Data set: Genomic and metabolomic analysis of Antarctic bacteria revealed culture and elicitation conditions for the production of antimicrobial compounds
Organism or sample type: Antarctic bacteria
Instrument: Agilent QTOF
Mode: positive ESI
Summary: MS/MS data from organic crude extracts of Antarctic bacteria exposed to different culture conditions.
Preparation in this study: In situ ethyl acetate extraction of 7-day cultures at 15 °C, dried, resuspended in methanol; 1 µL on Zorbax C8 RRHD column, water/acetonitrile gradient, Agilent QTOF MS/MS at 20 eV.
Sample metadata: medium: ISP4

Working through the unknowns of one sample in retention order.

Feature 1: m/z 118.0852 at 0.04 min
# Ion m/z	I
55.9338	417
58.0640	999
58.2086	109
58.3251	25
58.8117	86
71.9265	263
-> The ion is C5H12NO2+. Likely class: Carboxylic acids and derivatives.
Peak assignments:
58.0640 C3H8N+ loss of C2H4O2

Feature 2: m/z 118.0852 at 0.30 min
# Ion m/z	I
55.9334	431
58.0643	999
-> The ion is C5H12NO2+. Likely class: Carboxylic acids and derivatives.
Peak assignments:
58.0643 C3H8N+ loss of C2H4O2

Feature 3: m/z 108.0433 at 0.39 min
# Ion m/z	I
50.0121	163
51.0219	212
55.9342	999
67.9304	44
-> The ion is C6H6NO+. A better scan would help confirm this. Much of the strong signal is not assigned to this ion.
